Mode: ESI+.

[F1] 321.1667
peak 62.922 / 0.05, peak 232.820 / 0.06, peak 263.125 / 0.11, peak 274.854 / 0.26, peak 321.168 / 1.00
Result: Best ion formula, uncertain: C16H26NaO5+. RT 2.3 min.

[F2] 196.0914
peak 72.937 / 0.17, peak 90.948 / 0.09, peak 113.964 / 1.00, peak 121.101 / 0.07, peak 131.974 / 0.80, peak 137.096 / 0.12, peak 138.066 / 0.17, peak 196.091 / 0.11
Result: No confident formula. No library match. RT 2.2 min.

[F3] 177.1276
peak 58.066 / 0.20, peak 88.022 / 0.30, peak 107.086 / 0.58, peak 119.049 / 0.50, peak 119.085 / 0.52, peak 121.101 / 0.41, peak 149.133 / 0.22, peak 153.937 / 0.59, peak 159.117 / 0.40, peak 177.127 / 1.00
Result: The ion is C12H17O+. RT 2.2 min.
Fragment ions: 107.086: C8H11+ loss of C4H6O; 119.049: C8H7O+ loss of C4H10; 119.085: C9H11+ loss of C3H6O; 121.101: C9H13+ loss of C3H4O; 149.133: C11H17+ loss of CO; 159.117: C12H15+ loss of H2O; 177.127: C12H17O+ (precursor)

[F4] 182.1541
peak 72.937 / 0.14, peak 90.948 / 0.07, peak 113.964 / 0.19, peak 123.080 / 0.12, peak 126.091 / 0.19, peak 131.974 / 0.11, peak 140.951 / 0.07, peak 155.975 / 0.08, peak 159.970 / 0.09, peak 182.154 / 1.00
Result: Ion C11H20NO+, likely [M+H]+ of C11H19NO; structure open. RT 2.1 min.

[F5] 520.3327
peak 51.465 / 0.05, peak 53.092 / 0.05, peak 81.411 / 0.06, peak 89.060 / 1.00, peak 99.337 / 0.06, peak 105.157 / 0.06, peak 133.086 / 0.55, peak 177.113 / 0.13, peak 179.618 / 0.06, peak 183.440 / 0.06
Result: C22H46O12, seen as [M+NH4]+; assigned to undecaethylene glycol, OCCOCCOCCOCCOCCOCCOCCOCCOCCOCCOCCO. Class: Organooxygen compounds. RT 2.0 min.
Fragment ions: 89.060: C4H9O2+ from *CCOCCO; 133.086: C6H13O3+ from *CCOCCOCCO; 177.113: C8H17O4+ from *CCOCCOCCOCCO
Possible structures for C22H46O12 [M+NH4]+ (probability): 0.96 undecaethylene glycol, OCCOCCOCCOCCOCCOCCOCCOCCOCCOCCOCCO; 0.04 not listed

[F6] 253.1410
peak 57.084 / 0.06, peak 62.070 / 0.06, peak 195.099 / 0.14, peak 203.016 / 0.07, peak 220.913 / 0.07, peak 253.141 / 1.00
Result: Best ion formula, uncertain: C12H22NaO4+. RT 1.9 min.

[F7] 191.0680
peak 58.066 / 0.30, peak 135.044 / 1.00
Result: Best ion formula, uncertain: C9H12NaO3+. Another ion of the same compound would help confirm this. RT 1.9 min.
Fragment ions: 135.044: C8H7O2+ loss of CH5NaO

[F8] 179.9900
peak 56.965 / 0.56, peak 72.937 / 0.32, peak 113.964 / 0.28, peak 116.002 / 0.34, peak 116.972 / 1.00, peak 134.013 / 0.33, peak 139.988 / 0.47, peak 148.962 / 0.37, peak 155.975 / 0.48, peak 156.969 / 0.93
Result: Reads as inorganic or metal-containing ion. RT 2.2 min.

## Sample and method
Mass spectrometer: Q Exactive
Run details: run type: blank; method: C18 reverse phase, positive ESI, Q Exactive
Data set: ONR Primary Bile acids
